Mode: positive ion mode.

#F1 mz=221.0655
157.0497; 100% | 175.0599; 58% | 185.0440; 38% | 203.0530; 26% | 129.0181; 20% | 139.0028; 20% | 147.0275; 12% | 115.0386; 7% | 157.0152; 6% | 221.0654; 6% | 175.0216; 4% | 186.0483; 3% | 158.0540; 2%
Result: Likely formula C8H12O7 ([M+H]+, ion C8H13O7+). Class: Carboxylic acids and derivatives. A better scan would help confirm this. RT 1.4 min.
Peak formulas, by exact mass: 221.0654: C8H13O7+ precursor; 203.0530: C8H11O6+ (H2O lost); 185.0440: C8H9O5+ (2 H2O lost); 175.0599: C7H11O5+ (CH2O2 lost); 175.0216: C6H7O6+ (C2H6O lost); 157.0497: C7H9O4+ (CH2O2 + H2O lost); 147.0275: C5H7O5+ (C3H6O2 lost); 129.0181: C5H5O4+ (C3H8O3 lost); 115.0386: C5H7O3+

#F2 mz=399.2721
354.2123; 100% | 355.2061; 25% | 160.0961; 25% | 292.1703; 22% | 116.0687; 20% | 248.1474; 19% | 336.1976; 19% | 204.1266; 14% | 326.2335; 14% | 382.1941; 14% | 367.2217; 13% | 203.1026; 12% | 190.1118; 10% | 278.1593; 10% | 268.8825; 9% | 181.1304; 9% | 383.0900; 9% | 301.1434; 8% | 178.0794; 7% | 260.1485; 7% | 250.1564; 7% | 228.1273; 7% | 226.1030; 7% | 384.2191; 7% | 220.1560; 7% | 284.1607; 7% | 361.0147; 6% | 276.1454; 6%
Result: Precursor loses C2H7N to 354.2123. Fragments with one fitting formula: 116.0687 C5H10NO2+. RT 2.2 min.

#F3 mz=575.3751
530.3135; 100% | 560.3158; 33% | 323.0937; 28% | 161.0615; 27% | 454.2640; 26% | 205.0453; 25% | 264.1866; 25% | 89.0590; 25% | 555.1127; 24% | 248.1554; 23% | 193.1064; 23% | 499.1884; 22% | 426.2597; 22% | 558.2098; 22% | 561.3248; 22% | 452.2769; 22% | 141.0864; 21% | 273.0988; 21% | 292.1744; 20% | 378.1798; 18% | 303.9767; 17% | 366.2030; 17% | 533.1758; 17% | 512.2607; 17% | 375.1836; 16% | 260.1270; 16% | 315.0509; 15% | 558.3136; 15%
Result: Precursor loses C2H7N to 530.3135. Fragments with one fitting formula: 89.0590 C4H9O2+. RT 2.7 min.

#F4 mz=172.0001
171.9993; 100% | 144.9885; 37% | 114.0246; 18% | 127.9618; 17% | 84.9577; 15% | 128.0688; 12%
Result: Tentative composition C5H6N3S2+. RT 2.3 min.
Peak formulas, by exact mass: 171.9993: C5H6N3S2+ precursor; 144.9885: C4H5N2S2+ (HCN lost); 127.9618: C4H2NS2+ (CH4N2 lost)
Candidates for C5H5N3S2 [M+H]+, with the chance of each: 18% (5-amino-3-methyl-1,2-thiazol-4-yl) thiocyanate, Cc1nsc(N)c1SC#N; 4% (2-amino-4-methyl-1,3-thiazol-5-yl) thiocyanate, Cc1nc(N)sc1SC#N; 4% CSc1nc(N)c(C#N)s1; 74% other

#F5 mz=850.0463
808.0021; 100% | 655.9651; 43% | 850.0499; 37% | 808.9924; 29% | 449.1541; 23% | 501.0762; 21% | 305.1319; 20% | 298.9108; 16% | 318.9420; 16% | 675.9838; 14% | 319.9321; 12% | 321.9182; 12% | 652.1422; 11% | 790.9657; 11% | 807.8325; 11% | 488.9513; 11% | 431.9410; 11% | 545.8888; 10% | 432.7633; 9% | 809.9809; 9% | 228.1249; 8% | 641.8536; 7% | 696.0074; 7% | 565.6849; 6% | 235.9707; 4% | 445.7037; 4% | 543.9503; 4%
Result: Precursor loses C3H6 to 808.0021, C3H9N to 790.9657. RT 1.7 min.

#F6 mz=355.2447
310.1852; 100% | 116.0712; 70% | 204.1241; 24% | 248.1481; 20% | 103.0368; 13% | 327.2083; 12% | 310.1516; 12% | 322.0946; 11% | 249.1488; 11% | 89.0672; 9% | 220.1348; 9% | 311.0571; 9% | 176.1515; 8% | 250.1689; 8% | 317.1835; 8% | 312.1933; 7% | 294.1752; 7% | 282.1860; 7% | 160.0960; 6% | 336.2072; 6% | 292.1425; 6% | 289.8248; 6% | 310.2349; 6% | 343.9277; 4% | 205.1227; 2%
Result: Precursor loses C2H7N to 310.1852. Fragments with one fitting formula: 116.0712 C5H10NO2+. RT 2.0 min.

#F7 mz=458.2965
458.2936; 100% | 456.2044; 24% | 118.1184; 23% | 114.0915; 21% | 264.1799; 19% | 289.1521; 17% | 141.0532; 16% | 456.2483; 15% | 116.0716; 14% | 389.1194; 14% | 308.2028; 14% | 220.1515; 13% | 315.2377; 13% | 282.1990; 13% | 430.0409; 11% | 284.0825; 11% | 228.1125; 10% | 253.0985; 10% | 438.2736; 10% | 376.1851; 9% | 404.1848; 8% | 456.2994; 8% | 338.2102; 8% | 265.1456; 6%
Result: Tentative composition C20H44NO10+. A better scan would help confirm this. RT 2.2 min.

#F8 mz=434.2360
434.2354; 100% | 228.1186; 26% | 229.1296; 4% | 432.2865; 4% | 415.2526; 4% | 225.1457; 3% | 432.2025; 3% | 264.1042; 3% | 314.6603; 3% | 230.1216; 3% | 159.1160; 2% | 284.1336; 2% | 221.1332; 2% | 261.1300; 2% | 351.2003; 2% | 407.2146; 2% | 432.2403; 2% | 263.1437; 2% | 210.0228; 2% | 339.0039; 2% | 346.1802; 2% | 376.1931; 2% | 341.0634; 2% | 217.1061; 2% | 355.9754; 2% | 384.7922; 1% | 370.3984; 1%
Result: Ranked ion formulas (unconfirmed): C24H36NO4S+, score 0.22. RT 2.4 min.

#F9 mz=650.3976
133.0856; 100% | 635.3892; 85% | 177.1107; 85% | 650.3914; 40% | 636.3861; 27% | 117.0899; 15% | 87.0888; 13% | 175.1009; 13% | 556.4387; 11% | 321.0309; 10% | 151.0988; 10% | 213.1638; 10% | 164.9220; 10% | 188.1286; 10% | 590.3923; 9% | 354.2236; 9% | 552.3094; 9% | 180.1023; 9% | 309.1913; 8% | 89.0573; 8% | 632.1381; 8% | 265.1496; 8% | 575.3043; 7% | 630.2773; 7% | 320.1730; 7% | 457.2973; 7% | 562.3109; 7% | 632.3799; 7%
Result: Tentative composition C28H60NO15+. RT 3.0 min.
Peak formulas, by exact mass: 650.3914: C28H60NO15+ precursor; 636.3861: C27H58NO15+ (CH2 lost); 632.3799: C28H58NO14+ (H2O lost); 562.3109: C23H48NO14+ (C5H12O lost); 457.2973: C21H45O10+; 320.1730: C14H26NO7+; 309.1913: C14H29O7+; 213.1638: C16H21+; 188.1286: C9H18NO3+; 180.1023: C10H14NO2+; 177.1107: C8H17O4+; 133.0856: C6H13O3+; 117.0899: C6H13O2+
Candidates, with the chance of each: 29% NOCCOCCOCCOCCOCCOCCOCCOCCOCCOCCOCCOCCOCCOCCO as [M+H]+; 12% COC(=O)CCOCCOCCOCCOCCOCCOCCOCCOCCOCCOCCOCCOCCO as [M+NH4]+; 59% other

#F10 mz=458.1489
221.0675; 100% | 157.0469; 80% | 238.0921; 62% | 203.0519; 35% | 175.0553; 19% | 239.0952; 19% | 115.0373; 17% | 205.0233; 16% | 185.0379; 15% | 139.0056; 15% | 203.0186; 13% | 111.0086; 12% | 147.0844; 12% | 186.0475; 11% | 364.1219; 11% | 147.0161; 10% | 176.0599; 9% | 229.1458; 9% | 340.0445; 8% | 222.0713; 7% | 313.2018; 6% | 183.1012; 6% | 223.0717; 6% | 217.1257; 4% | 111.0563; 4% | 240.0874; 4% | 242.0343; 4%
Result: No annotation. RT 1.4 min.

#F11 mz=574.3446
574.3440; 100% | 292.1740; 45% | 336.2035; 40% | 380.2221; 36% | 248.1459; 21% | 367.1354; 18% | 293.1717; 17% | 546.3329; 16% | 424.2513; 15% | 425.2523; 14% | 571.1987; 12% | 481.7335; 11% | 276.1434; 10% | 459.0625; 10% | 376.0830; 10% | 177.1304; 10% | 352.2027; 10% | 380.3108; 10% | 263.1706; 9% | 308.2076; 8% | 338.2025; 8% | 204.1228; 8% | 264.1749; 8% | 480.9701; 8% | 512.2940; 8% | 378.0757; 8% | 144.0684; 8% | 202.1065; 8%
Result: Ranked ion formulas (unconfirmed): C29H53NO8P+, score 0.26. RT 2.8 min.

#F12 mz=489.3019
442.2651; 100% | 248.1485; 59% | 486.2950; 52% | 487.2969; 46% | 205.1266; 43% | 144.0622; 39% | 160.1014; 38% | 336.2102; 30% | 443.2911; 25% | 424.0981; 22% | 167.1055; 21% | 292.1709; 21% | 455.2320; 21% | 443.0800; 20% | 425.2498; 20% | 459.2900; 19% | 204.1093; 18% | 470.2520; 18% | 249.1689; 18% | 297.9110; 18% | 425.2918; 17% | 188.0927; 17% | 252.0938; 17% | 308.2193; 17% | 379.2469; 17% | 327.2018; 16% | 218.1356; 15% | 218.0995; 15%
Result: Precursor loses CH2O to 459.2900. RT 2.6 min.

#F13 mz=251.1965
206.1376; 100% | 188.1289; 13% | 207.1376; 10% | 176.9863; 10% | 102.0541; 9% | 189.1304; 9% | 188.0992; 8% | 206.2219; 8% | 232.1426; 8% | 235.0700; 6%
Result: Ranked ion formulas (unconfirmed): C11H27N2O4+, score 0.12. Precursor loses C2H7N to 206.1376. RT 1.1 min.

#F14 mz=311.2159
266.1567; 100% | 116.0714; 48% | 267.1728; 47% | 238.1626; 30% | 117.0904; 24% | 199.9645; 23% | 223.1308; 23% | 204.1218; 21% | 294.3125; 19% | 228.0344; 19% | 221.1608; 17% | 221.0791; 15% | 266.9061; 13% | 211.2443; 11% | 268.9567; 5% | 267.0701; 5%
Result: Precursor loses C2H7N to 266.1567. RT 2.0 min.

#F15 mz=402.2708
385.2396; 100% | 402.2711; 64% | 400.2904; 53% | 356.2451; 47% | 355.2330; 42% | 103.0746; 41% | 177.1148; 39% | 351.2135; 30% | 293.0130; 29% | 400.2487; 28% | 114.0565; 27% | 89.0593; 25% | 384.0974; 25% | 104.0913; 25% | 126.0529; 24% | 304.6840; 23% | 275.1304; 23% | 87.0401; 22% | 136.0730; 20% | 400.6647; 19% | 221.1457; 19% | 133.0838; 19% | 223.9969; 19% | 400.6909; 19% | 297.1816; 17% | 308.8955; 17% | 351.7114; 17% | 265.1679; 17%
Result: Fragments with one fitting formula: 114.0565 C5H8NO2+, 89.0593 C4H9O2+. RT 2.8 min.

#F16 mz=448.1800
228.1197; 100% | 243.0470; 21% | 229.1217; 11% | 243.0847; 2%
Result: Unknown. RT 0.9 min.

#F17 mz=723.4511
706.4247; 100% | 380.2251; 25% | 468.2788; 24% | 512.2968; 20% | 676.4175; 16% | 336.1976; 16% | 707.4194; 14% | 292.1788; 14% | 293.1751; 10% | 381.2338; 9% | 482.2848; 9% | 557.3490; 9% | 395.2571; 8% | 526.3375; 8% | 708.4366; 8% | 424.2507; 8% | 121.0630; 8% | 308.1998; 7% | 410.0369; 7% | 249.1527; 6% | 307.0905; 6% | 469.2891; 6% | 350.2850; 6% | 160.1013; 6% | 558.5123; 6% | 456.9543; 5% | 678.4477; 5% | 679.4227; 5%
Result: Ranked ion formulas (unconfirmed): C37H63N4O10+, score 0.29; C49H59N2O3+, score 0.16. Precursor loses NH3 to 706.4247. RT 3.0 min.

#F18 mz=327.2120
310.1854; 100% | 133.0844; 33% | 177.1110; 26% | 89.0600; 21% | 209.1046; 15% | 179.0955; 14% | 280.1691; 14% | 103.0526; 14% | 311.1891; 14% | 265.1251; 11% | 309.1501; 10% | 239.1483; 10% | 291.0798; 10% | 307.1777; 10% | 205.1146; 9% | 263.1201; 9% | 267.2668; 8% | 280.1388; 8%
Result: Ranked ion formulas (unconfirmed): C13H31N2O7+, score 0.16. Precursor loses NH3 to 310.1854. Fragments with one fitting formula: 89.0600 C4H9O2+. RT 2.2 min.

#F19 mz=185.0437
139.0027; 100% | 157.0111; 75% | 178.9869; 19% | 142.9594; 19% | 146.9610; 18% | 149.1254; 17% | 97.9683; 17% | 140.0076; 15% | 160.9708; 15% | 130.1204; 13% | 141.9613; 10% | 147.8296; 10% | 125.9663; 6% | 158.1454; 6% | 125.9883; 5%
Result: Precursor loses C2H4 to 157.0111, C2H6O to 139.0027. RT 1.3 min.

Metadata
Sample origin: Homo sapiens
Acquired on: maXis
Preparation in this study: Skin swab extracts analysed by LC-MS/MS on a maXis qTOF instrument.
Run details: material: skin swab extract
Data set: skin swabs
Keywords: skin swabs, lesions
